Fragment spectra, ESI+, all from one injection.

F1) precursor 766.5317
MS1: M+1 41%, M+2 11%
+++ (> 50 %): 89.0606 [C4H9O2+] 133.0864 [C6H13O3+]
++ (10–50 %): 57.0709 [C4H9+] 71.0864 [C5H11+] 85.1021 [C6H13+] 87.0450 [C4H7O2+] 121.0654 [C8H9O+] 147.0809 [C10H11O+] 177.1123 [C8H17O4+] 247.2061 [C17H27O+] 291.2323 [C19H31O2+]
+ (≤ 10 %): 69.0707 73.0655 107.0710 117.0916 131.0706 [C6H11O3+] 134.0898 149.0971 [C10H13O+] 149.1175 [C7H17O3+] 165.0914 [C10H13O2+] 248.2105 292.2355
Interpretation: [M+NH4]+ of C39H72O13; a weak lead is CCCCCCCCCc1ccc(OCCOCCOCCOCCOCCOCCOCCOCCOCCOCCOCCOCCO)cc1 or something close to it. tR 10.6 min. Collision energy 30.
Ranked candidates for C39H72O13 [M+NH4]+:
CCCCCCCCCc1ccc(OCCOCCOCCOCCOCCOCCOCCOCCOCCOCCOCCOCCO)cc1 (0.33)
CCCCCCC(C)(C)c1ccc(OCCOCCOCCOCCOCCOCCOCCOCCOCCOCCOCCOCCO)cc1 (0.04)
other (0.63)

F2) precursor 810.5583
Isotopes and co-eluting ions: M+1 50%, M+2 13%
+++ (> 50 %): 89.0606 [C4H9O2+] 133.0864 [C6H13O3+]
++ (10–50 %): 57.0708 [C4H9+] 71.0864 [C5H11+] 85.1021 [C6H13+] 87.0449 [C4H7O2+] 121.0654 [C8H9O+] 147.0809 [C10H11O+] 177.1129 [C8H17O4+] 247.2061 [C17H27O+] 291.2317 [C19H31O2+]
+ (≤ 10 %): 69.0706 [C5H9+] 73.0656 [C4H9O+] 87.0812 [C5H11O+] 107.0709 [C4H11O3+] 131.0710 [C6H11O3+] 149.0968 [C10H13O+] 149.1180 [C7H17O3+] 163.1124 [C11H15O+] 165.0917 [C10H13O2+] 175.0972 [C8H15O4+] 248.2105
Interpretation: [M+NH4]+ of C41H76O14; a weak lead is CCCCCCCCCc1ccc(OCCOCCOCCOCCOCCOCCOCCOCCOCCOCCOCCOCCOCCO)cc1 or something close to it. tR 10.7 min. Collision energy 30.
Ranked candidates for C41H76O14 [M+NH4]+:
CCCCCCCCCc1ccc(OCCOCCOCCOCCOCCOCCOCCOCCOCCOCCOCCOCCOCCO)cc1 (0.23)
CCCCCCC(C)(C)c1ccc(OCCOCCOCCOCCOCCOCCOCCOCCOCCOCCOCCOCCOCCO)cc1 (0.05)
CCC(C)CCC(CC)c1ccc(OCCOCCOCCOCCOCCOCCOCCOCCOCCOCCOCCOCCOCCO)cc1 (0.05)
CCCCCC(C)(CC)c1ccc(OCCOCCOCCOCCOCCOCCOCCOCCOCCOCCOCCOCCOCCO)cc1 (0.03)
other (0.64)

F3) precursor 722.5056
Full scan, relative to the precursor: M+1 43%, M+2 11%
+++ (> 50 %): 89.0606 [C4H9O2+] 133.0864 [C6H13O3+]
++ (10–50 %): 57.0709 [C4H9+] 71.0864 [C5H11+] 85.1021 [C6H13+] 87.0450 [C4H7O2+] 121.0654 [C8H9O+] 147.0808 [C10H11O+] 177.1128 [C8H17O4+] 247.2061 [C17H27O+] 291.2322 [C19H31O2+]
+ (≤ 10 %): 90.0639 107.0708 131.0708 [C6H11O3+] 149.0964 [C10H13O+] 149.1174 [C7H17O3+] 165.0915 [C10H13O2+] 175.0965 209.1173 248.2099 273.2232 292.2363
Interpretation: [M+NH4]+ of C37H68O12; a weak lead is CCCCCCCCCc1ccc(OCCOCCOCCOCCOCCOCCOCCOCCOCCOCCOCCO)cc1 or something close to it. Class: Phenol ethers. tR 10.6 min. Collision energy 30.
Ranked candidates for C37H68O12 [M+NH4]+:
CCCCCCCCCc1ccc(OCCOCCOCCOCCOCCOCCOCCOCCOCCOCCOCCO)cc1 (0.37)
CCCCCCC(C)(C)c1ccc(OCCOCCOCCOCCOCCOCCOCCOCCOCCOCCOCCO)cc1 (0.11)
CCC(C)CCC(CC)c1ccc(OCCOCCOCCOCCOCCOCCOCCOCCOCCOCCOCCO)cc1 (0.06)
other (0.46)

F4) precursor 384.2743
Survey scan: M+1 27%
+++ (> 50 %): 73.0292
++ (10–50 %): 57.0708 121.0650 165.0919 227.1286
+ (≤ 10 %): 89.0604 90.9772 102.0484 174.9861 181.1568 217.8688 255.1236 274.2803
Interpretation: Unknown. tR 10.6 min. Collision energy 30.

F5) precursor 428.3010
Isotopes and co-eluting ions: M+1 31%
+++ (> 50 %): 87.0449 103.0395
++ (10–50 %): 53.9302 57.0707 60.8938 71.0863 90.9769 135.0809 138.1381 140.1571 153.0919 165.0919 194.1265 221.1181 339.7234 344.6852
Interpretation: Unknown. tR 10.9 min. Collision energy 30.

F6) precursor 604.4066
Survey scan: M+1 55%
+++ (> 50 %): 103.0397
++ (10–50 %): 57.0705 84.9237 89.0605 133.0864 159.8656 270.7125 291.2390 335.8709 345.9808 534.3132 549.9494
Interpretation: No annotation. tR 10.8 min. Collision energy 30.

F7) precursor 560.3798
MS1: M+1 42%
+++ (> 50 %): 71.0863 [C5H11+] 87.0448 [C4H7O2+] 89.0605 [C4H9O2+] 103.0396 [C4H7O3+]
++ (10–50 %): 57.0708 [C4H9+] 121.0655 [C8H9O+] 133.0866 [C6H13O3+] 191.0926 [C8H15O5+] 247.2061 [C17H27O+] 424.3987
Interpretation: Ion formula probably C29H54NO9+. The call may need more than this one scan. tR 10.6 min. Collision energy 30.
Ranked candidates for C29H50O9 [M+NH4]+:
CCCCCCCCCc1ccc(OCCOCCOCCOCCOCCOCCOCC(=O)O)cc1 (0.19)
CCC(C)CCC(CC)c1ccc(OCCOCCOCCOCCOCCOCCOCC(=O)O)cc1 (0.07)
other (0.74)

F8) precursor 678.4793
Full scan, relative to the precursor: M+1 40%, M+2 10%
+++ (> 50 %): 89.0606 [C4H9O2+] 133.0864 [C6H13O3+]
++ (10–50 %): 57.0709 [C4H9+] 71.0864 [C5H11+] 85.1021 [C6H13+] 87.0450 [C4H7O2+] 121.0654 [C8H9O+] 147.0809 [C10H11O+] 165.0914 [C10H13O2+] 177.1125 [C8H17O4+] 247.2061 [C17H27O+] 291.2322 [C19H31O2+]
+ (≤ 10 %): 69.0707 131.0710 [C6H11O3+] 134.0901 149.0966 [C10H13O+] 149.1174 [C7H17O3+] 163.1131 175.0974 209.1176 [C12H17O3+] 248.2091 292.2361
Interpretation: [M+NH4]+ of C35H64O11; a weak lead is CCCCCCCCCc1ccc(OCCOCCOCCOCCOCCOCCOCCOCCOCCOCCO)cc1 or something close to it. tR 10.8 min. Collision energy 30.
Ranked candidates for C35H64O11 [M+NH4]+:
CCCCCCCCCc1ccc(OCCOCCOCCOCCOCCOCCOCCOCCOCCOCCO)cc1 (0.17)
CCCCCCC(C)(C)c1ccc(OCCOCCOCCOCCOCCOCCOCCOCCOCCOCCO)cc1 (0.14)
CC(C)CC(C)CC(C)c1ccc(OCCOCCOCCOCCOCCOCCOCCOCCOCCOCCO)cc1 (0.06)
other (0.63)

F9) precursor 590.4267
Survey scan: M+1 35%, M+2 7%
+++ (> 50 %): 89.0605 133.0864
++ (10–50 %): 57.0708 [C4H9+] 71.0864 [C5H11+] 85.1021 [C6H13+] 87.0450 [C4H7O2+] 121.0653 [C8H9O+] 147.0808 [C10H11O+] 165.0915 [C10H13O2+] 177.1128 247.2059 [C17H27O+] 291.2321 [C19H31O2+]
+ (≤ 10 %): 90.0640 131.0708 [C6H11O3+] 134.0891 149.0969 [C10H13O+] 149.1166 163.1129 191.1078 209.1177 [C12H17O3+] 248.2102 292.2361
Interpretation: [M+NH4]+ of C31H56O9; a weak lead is CCCCCCCCCc1ccc(OCCOCCOCCOCCOCCOCCOCCOCCO)cc1 or something close to it. tR 11.0 min. Collision energy 30.
Ranked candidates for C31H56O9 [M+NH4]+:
CCCCCCCCCc1ccc(OCCOCCOCCOCCOCCOCCOCCOCCO)cc1 (0.33)
CCCCCCC(C)(C)c1ccc(OCCOCCOCCOCCOCCOCCOCCOCCO)cc1 (0.07)
CCC(C)CCC(CC)c1ccc(OCCOCCOCCOCCOCCOCCOCCOCCO)cc1 (0.03)
other (0.57)

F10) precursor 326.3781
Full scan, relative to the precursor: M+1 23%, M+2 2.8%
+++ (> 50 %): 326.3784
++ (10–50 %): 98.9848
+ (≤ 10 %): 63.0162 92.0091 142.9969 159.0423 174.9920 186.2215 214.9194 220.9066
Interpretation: Ion formula probably C22H48N+. tR 10.7 min. Collision energy 30.

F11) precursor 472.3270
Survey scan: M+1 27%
+++ (> 50 %): 103.0396 [C4H7O3+]
++ (10–50 %): 57.0708 [C4H9+] 58.9314 71.0865 [C5H11+] 85.1019 [C6H13+] 87.0451 [C4H7O2+] 89.0601 121.0658 [C8H9O+] 165.0916 [C10H13O2+] 197.1176 [C11H17O3+] 247.2059 [C17H27O+] 291.2328 [C19H31O2+]
Interpretation: [M+NH4]+ of C25H42O7; a weak lead is CCCCCCCCCc1ccc(OCCOCCOCCOCCOCC(=O)O)cc1 or something close to it. tR 10.8 min. Collision energy 30.
Ranked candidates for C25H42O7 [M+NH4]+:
CCCCCCCCCc1ccc(OCCOCCOCCOCCOCC(=O)O)cc1 (0.32)
other (0.68)

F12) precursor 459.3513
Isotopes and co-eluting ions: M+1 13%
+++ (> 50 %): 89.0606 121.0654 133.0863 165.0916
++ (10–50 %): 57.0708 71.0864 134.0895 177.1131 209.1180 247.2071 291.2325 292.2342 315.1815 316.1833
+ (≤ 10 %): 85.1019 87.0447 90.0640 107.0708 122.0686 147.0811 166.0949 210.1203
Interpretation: [M+NH4]+ of C25H44O6; a weak lead is CCCCCCCCCc1ccc(OCCOCCOCCOCCOCCO)cc1 or something close to it. What was isolated is the M+1 isotope of that ion. tR 11.0 min. Collision energy 30.

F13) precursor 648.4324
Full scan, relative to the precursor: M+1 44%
+++ (> 50 %): 71.0863 [C5H11+] 87.0450 [C4H7O2+] 89.0600 [C4H9O2+] 103.0396 [C4H7O3+] 133.0865 [C6H13O3+]
++ (10–50 %): 57.0707 [C4H9+] 85.1020 [C6H13+] 118.1063 165.0911 [C10H13O2+] 202.1129 247.2078 291.2318 [C19H31O2+] 379.8412
Interpretation: Ion formula probably C33H62NO11+. tR 10.4 min. Collision energy 30.

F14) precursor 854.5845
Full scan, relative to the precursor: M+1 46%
+++ (> 50 %): 89.0605 [C4H9O2+] 133.0864 [C6H13O3+]
++ (10–50 %): 71.0862 [C5H11+] 85.1020 [C6H13+] 87.0448 [C4H7O2+] 134.0896 247.2063 [C17H27O+] 252.7209 292.2354 336.3412 358.7218
Interpretation: [M+NH4]+ of C43H80O15; a weak lead is CCCCCCCCCc1ccc(OCCOCCOCCOCCOCCOCCOCCOCCOCCOCCOCCOCCOCCOCCO)cc1 or something close to it. tR 10.4 min. Collision energy 30.
Ranked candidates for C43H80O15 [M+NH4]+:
CCCCCCCCCc1ccc(OCCOCCOCCOCCOCCOCCOCCOCCOCCOCCOCCOCCOCCOCCO)cc1 (0.32)
CCC(C)CCC(CC)c1ccc(OCCOCCOCCOCCOCCOCCOCCOCCOCCOCCOCCOCCOCCOCCO)cc1 (0.06)
CCCCCCC(C)(C)c1ccc(OCCOCCOCCOCCOCCOCCOCCOCCOCCOCCOCCOCCOCCOCCO)cc1 (0.04)
other (0.58)

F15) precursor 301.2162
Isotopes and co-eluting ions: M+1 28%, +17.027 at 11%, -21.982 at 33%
+++ (> 50 %): 174.9854
++ (10–50 %): 109.1020 [C8H13+] 123.1176 [C9H15+] 163.0760 [C10H11O2+] 165.0917 [C10H13O2+] 191.1078 [C12H15O2+] 205.1230 [C13H17O2+ (loss of C7H12)] 217.0320 217.1228 [C14H17O2+ (loss of C6H12)] 236.9505 245.1536 [C16H21O2+ (loss of C4H8)] 301.2171 [precursor]
+ (≤ 10 %): 69.0709 [C5H9+] 111.1176 [C8H15+] 135.1073 156.9750 177.0914 [C11H13O2+] 179.1067 [C11H15O2+] 198.9853 203.1081 [C13H15O2+ (loss of C7H14)] 206.1271 219.1386 [C14H19O2+ (loss of C6H10)]
Interpretation: Ion formula probably C20H29O2+. tR 10.8 min. Collision energy 30.

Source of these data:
Study organism: Reticulitermes speratus
Instrument: Q Exactive
Run details: isolate: PKMC_MT548; sex: male; organism: Reticulitermes speratus
